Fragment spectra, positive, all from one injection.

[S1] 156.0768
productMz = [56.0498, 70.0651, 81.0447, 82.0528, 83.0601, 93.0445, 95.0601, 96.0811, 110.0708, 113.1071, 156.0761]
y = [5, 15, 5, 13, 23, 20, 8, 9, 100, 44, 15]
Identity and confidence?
By mass alone: 110.0708 C5H8N3+, 95.0601 C5H7N2+, 93.0445 C5H5N2+, 83.0601 C4H7N2+, 70.0651 C4H8N+, 56.0498 C3H6N+. Often a marker: 110.0708 (histidine immonium), 70.0651 (proline immonium); isomers are possible. tR 948 s.

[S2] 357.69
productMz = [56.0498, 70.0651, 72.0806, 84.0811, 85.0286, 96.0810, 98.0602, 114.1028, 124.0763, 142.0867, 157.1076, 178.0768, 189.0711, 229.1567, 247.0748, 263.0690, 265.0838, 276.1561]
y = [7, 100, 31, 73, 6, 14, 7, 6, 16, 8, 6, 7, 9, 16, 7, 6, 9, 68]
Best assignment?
By mass alone: 142.0867 C7H12NO2+, 114.1028 C5H12N3+, 98.0602 C5H8NO+, 96.0810 C6H10N+, 85.0286 C4H5O2+, 84.0811 C5H10N+, 72.0806 C4H10N+, 70.0651 C4H8N+, 56.0498 C3H6N+. Often a marker: 84.0811 (lysine or pipecolate immonium), 70.0651 (proline immonium); isomers are possible. tR 943 s.

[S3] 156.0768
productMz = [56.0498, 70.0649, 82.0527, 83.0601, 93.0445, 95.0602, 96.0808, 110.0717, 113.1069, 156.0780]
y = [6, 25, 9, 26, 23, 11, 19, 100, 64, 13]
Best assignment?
By mass alone: 110.0717 C5H8N3+, 95.0602 C5H7N2+, 93.0445 C5H5N2+, 83.0601 C4H7N2+, 70.0649 C4H8N+, 56.0498 C3H6N+. Often a marker: 110.0717 (histidine immonium), 70.0649 (proline immonium); isomers are possible. tR 1013 s.

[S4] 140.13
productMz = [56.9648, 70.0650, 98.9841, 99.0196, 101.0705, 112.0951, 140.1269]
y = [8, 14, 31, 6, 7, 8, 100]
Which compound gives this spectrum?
By mass alone: 70.0650 C4H8N+. Often a marker: 70.0650 (proline immonium); isomers are possible. tR 979 s.

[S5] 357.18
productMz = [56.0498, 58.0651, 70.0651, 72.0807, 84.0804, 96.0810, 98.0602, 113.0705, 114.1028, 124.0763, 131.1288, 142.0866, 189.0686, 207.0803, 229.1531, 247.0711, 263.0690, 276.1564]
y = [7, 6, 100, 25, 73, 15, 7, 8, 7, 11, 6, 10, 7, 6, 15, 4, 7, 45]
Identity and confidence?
By mass alone: 142.0866 C7H12NO2+, 131.1288 C5H15N4+, 114.1028 C5H12N3+, 113.0705 C5H9N2O+, 98.0602 C5H8NO+, 96.0810 C6H10N+, 84.0804 C5H10N+, 72.0807 C4H10N+, 70.0651 C4H8N+, 58.0651 C3H8N+, 56.0498 C3H6N+. Often a marker: 84.0804 (lysine or pipecolate immonium), 70.0651 (proline immonium); isomers are possible. tR 933 s.

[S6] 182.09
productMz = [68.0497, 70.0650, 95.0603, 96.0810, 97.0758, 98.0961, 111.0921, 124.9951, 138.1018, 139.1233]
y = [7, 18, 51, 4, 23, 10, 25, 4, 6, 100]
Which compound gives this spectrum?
By mass alone: 111.0921 C6H11N2+, 97.0758 C5H9N2+, 70.0650 C4H8N+, 68.0497 C4H6N+. Often a marker: 70.0650 (proline immonium); isomers are possible. tR 850 s.

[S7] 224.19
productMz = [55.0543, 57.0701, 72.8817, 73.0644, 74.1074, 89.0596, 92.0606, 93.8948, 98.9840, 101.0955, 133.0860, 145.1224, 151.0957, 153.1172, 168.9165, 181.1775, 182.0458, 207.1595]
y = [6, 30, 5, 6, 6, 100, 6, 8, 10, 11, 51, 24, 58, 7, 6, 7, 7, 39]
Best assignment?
Unassigned. tR 938 s.

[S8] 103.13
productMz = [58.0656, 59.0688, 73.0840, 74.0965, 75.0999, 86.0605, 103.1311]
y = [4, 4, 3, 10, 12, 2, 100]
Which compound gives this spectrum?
No annotation. tR 857 s.

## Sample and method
Source: Homo sapiens
MS platform: Q Exactive
Extract: chloroform/methanol/water (1:3:1)
Method: pHILIC, Q Exactive, positive mode MS/MS
Material: urine
Smoking: NonSmoker
Clinical group: resistant hypertension patients
Dataset: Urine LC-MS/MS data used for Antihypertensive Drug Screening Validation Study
